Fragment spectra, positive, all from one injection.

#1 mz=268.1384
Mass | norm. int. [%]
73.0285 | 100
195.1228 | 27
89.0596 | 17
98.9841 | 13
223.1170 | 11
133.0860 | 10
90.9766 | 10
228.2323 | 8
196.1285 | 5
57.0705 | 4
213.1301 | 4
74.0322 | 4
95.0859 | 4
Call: Best ion formula, uncertain: C10H22NO7+. Confidence 0.59. Retention 340 s.
Ranked candidates for C10H18O7 [M+NH4]+: 2-[2-[2-(2-formyloxyethoxy)ethoxy]ethoxy]ethyl formate, O=COCCOCCOCCOCCOC=O: 0.11 | none of these: 0.89

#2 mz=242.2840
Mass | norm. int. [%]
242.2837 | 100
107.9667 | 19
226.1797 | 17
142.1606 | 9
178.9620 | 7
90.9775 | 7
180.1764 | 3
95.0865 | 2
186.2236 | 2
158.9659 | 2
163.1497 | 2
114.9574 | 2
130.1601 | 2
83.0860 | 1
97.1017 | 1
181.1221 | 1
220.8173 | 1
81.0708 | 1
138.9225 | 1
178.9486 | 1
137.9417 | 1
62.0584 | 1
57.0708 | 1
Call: Fragments: 130.1601 C8H20N+, 97.1017 C7H13+, 83.0860 C6H11+, 57.0708 C4H9+. Best ion formula, uncertain: C16H36N+. Retention 343 s.

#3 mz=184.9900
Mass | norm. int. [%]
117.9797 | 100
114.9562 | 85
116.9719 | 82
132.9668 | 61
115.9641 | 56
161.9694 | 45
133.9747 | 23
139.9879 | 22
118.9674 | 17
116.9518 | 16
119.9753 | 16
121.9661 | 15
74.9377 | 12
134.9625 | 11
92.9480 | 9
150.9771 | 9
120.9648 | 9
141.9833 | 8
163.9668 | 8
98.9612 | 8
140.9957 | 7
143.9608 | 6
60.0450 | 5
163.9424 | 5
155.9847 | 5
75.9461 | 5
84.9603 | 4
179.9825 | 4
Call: Reads as inorganic or metal-containing ion. Confidence 0.80. Retention 318 s.

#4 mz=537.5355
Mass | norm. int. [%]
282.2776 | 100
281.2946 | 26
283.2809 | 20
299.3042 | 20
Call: Tentatively N-[2-(hexadecanoylamino)ethyl]hexadecanamide, CCCCCCCCCCCCCCCC(=O)NCCNC(=O)CCCCCCCCCCCCCCC or a related isomer (C34H68N2O2, [M+H]+). Likely class: Fatty Acyls. Confidence 0.68. Retention 323 s.
Ranked candidates for C34H68N2O2 [M+H]+: N-[2-(hexadecanoylamino)ethyl]hexadecanamide, CCCCCCCCCCCCCCCC(=O)NCCNC(=O)CCCCCCCCCCCCCCC: 0.68 | none of these: 0.32

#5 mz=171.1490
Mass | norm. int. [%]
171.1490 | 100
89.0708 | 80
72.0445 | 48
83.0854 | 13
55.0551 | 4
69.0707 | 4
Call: Likely formula C9H18N2O ([M+H]+, ion C9H19N2O+). Confidence 0.89. Retention 331 s.
Ranked candidates for C9H18N2O [M+H]+: 3-Cyclohexyl-1,1-dimethylurea, CN(C)C(=O)NC1CCCCC1: 0.28 | none of these: 0.72

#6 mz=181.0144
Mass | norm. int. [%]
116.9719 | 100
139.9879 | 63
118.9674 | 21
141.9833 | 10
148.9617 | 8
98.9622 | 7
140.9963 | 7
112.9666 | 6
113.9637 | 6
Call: Reads as inorganic or metal-containing ion. Confidence 0.80. Retention 322 s.

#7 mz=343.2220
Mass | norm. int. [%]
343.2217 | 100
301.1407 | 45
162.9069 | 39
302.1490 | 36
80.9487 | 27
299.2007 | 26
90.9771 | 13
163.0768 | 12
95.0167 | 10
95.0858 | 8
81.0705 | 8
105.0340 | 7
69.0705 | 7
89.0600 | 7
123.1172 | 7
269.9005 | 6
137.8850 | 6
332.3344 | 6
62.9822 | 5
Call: Best ion formula, uncertain: C20H32NaO3+. Another ion of the same compound would help confirm this. Much of the strong signal is not assigned to this ion. Retention 323 s.

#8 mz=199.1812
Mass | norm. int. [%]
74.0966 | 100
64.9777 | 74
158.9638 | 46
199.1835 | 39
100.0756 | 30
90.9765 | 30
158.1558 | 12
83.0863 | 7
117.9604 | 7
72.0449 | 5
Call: Best ion formula, uncertain: C11H23N2O+. This spectrum alone may not be enough to confirm it. Retention 340 s.

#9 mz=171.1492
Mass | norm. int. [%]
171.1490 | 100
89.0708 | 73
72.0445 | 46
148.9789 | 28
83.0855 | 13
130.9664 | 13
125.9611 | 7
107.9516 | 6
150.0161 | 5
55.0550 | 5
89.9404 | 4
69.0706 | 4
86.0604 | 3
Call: Fragments: 89.0708 C3H9N2O+, 86.0604 C4H8NO+, 83.0855 C6H11+, 72.0445 C3H6NO+, 69.0706 C5H9+, 55.0550 C4H7+. Tentatively 3-Cyclohexyl-1,1-dimethylurea, CN(C)C(=O)NC1CCCCC1 (C9H18N2O, [M+H]+). Confidence 0.58. Retention 320 s.
Ranked candidates for C9H18N2O [M+H]+: 3-Cyclohexyl-1,1-dimethylurea, CN(C)C(=O)NC1CCCCC1: 0.58 | none of these: 0.42

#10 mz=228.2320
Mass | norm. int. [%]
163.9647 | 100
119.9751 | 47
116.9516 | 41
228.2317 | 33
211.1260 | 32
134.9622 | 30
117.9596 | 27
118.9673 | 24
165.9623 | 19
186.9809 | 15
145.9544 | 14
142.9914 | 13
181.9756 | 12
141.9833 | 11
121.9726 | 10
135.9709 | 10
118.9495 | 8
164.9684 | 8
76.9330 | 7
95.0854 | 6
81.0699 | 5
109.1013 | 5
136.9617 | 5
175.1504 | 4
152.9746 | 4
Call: Ion formula C14H30NO+; adduct and structure open. This scan alone may not settle the call. Much of the strong signal is not assigned to this ion. Retention 335 s.

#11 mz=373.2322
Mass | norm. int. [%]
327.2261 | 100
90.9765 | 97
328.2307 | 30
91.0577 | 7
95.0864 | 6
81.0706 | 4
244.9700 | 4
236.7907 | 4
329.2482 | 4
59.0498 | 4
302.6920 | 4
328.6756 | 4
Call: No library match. No formula scored well. Losses from the precursor: CH2O2 to 327.2261. Retention 343 s.

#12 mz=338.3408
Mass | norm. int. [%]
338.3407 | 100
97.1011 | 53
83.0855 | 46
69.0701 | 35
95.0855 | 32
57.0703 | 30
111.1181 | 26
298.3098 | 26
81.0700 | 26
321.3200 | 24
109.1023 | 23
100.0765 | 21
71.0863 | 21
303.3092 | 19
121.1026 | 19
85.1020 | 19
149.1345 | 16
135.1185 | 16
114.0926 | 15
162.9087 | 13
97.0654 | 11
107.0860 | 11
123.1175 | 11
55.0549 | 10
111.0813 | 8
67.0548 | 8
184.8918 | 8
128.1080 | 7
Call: Likely formula C22H43NO ([M+H]+, ion C22H44NO+). Confidence 0.92. Retention 343 s.

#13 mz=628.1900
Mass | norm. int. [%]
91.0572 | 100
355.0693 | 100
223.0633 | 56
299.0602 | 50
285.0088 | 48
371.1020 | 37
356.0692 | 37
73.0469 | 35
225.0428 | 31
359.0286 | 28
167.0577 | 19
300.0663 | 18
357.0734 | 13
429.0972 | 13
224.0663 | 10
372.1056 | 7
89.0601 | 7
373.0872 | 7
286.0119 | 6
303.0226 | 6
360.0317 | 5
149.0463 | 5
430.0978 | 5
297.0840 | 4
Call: Reads as siloxane background ion. Confidence 0.95. Retention 342 s.

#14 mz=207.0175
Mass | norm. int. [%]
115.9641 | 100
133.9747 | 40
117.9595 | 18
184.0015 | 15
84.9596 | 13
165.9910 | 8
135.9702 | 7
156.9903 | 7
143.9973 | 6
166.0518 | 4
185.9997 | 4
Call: Reads as inorganic or metal-containing ion. Confidence 0.80. Retention 328 s.

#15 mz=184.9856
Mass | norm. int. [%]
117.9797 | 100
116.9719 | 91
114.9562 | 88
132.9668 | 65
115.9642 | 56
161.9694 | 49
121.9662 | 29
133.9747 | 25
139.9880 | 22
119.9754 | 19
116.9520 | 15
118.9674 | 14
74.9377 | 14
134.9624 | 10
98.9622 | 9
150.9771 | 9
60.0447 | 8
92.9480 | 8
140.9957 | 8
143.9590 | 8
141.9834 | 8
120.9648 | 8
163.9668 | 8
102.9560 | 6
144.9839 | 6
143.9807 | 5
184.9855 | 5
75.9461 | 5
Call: Reads as inorganic or metal-containing ion. Confidence 0.80. Retention 328 s.

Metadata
Mass spectrometer: Q Exactive
Preparation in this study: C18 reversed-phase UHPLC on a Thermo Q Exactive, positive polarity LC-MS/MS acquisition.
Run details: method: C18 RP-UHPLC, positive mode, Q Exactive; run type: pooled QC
Study: ONR HumanStudy
Keywords: Sleep
MassIVE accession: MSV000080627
